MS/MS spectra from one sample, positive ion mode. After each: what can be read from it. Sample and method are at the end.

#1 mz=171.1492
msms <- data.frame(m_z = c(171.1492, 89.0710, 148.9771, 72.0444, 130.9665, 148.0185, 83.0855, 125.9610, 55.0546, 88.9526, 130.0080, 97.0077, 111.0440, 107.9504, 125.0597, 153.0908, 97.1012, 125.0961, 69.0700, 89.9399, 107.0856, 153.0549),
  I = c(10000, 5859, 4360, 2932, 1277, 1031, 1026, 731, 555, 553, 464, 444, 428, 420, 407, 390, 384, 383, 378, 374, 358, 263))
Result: [M+H]+ of C9H18N2O; best candidate, uncertain: 3-Cyclohexyl-1,1-dimethylurea, CN(C)C(=O)NC1CCCCC1. Retention 70 s.
Assigned peaks: 55.0546 = C4H7+; 69.0700 = C5H9+; 72.0444 = C3H6NO+ loss of C6H13N; 83.0855 = C6H11+ loss of C3H8N2O; 89.0710 = C3H9N2O+ loss of C6H10; 97.1012 = C7H13+ loss of C2H6N2O; 107.0856 = C8H11+ loss of CH8N2O; 125.0961 = C8H13O+ loss of CH6N2; 171.1492 = precursor
Ranked candidates for C9H18N2O [M+H]+: 3-Cyclohexyl-1,1-dimethylurea, CN(C)C(=O)NC1CCCCC1 57%; none of these 43%

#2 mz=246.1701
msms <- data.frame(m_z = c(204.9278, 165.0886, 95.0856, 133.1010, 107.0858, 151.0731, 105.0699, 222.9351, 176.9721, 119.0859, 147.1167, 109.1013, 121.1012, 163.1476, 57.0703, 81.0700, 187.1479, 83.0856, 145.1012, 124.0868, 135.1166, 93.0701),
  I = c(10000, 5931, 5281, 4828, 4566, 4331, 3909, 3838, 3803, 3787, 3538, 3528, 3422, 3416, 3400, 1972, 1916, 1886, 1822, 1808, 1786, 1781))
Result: Best ion formula, uncertain: C12H24NO4+. Retention 71 s.
Assigned peaks: 57.0703 = C4H9+; 81.0700 = C6H9+; 83.0856 = C6H11+; 93.0701 = C7H9+; 95.0856 = C7H11+; 105.0699 = C8H9+; 107.0858 = C8H11+; 109.1013 = C8H13+; 119.0859 = C9H11+; 121.1012 = C9H13+; 133.1010 = C10H13+; 135.1166 = C10H15+; 145.1012 = C11H13+; 147.1167 = C11H15+ loss of CH9NO4

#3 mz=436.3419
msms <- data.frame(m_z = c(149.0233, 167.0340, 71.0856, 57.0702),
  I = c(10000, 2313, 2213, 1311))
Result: Likely formula C26H42O4 ([M+NH4]+, ion C26H46NO4+). Class: Benzene and substituted derivatives. Retention 72 s.
Assigned peaks: 57.0702 = C4H9+; 71.0856 = C5H11+; 149.0233 = C8H5O3+; 167.0340 = C8H7O4+
Ranked candidates for C26H42O4 [M+NH4]+: Dinonyl phthalate, CCCCCCCCCOC(=O)c1ccccc1C(=O)OCCCCCCCCC 11%; Octyl decyl phthalate, CCCCCCCCCCOC(=O)c1ccccc1C(=O)OCCCCCCCC 5%; 1-O-heptyl 2-O-undecyl benzene-1,2-dicarboxylate, CCCCCCCCCCCOC(=O)c1ccccc1C(=O)OCCCCCCC 4%; bis(2-ethylheptyl) benzene-1,2-dicarboxylate, CCCCCC(CC)COC(=O)c1ccccc1C(=O)OCC(CC)CCCCC 3%; none of these 77%

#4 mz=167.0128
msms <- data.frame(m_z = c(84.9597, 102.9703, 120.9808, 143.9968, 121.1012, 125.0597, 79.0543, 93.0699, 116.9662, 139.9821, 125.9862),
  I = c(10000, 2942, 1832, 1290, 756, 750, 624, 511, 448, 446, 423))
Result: Reads as inorganic or metal-containing ion. Retention 72 s.

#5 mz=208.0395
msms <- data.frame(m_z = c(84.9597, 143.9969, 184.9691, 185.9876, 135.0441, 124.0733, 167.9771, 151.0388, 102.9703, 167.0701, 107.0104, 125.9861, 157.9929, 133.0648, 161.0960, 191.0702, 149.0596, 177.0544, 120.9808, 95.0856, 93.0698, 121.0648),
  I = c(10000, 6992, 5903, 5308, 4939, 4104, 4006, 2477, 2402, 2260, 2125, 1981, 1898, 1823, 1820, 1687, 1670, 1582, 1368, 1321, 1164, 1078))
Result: Reads as inorganic or metal-containing ion. This scan alone may not settle the call. Retention 73 s.

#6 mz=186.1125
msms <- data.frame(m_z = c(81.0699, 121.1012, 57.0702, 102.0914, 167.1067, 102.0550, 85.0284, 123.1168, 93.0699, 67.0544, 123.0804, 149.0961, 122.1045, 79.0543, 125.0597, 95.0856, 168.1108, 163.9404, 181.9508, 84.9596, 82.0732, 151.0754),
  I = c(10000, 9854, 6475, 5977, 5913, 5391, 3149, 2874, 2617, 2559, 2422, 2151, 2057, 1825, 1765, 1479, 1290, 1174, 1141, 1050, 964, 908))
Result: Likely formula C9H15NO3 ([M+H]+, ion C9H16NO3+). Retention 74 s.
Assigned peaks: 57.0702 = C4H9+; 67.0544 = C5H7+; 79.0543 = C6H7+; 81.0699 = C6H9+; 85.0284 = C4H5O2+; 93.0699 = C7H9+ loss of C2H7NO3; 95.0856 = C7H11+ loss of C2H5NO3; 102.0550 = C4H8NO2+ loss of C5H8O; 102.0914 = C5H12NO+ loss of C4H4O2; 123.0804 = C8H11O+ loss of CH5NO2; 125.0597 = C7H9O2+ loss of C2H7NO; 151.0754 = C9H11O2+ loss of H2O + NH3
Ranked candidates for C9H15NO3 [M+H]+: CC(=O)CC(=O)NC(=O)CC(C)C (in silico) 7%; 2-methyl-N-(3-oxobutanoyl)butanamide, CCC(C)C(=O)NC(=O)CC(C)=O 6%; N-(3-oxobutanoyl)pentanamide, CCCCC(=O)NC(=O)CC(C)=O 4%; none of these 83%

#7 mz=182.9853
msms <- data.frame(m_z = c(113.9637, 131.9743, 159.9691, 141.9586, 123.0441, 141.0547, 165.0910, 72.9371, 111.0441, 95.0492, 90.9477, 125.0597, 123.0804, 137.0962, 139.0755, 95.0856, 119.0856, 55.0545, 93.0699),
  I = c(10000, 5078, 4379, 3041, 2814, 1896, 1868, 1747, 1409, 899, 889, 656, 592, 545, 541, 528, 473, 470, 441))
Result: Reads as iron adduct ion (FeC5H7N2O2+). This scan alone may not settle the call. Retention 75 s.

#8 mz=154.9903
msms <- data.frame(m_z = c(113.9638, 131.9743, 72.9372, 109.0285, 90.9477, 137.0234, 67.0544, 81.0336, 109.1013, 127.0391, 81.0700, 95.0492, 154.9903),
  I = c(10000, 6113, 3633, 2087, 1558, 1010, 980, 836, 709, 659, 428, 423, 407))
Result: Reads as iron adduct ion (FeC4H7N2O+). Retention 76 s.

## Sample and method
Mass spectrometer: Q Exactive
Study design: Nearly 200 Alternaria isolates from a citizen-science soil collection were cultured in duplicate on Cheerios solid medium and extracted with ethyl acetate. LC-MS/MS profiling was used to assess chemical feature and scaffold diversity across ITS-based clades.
Material: altertoxin II
Extract: ethyl acetate
Run type: standard
Method: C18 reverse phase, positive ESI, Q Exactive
Title: Chemical and Genetic Fungal Diversity
MassIVE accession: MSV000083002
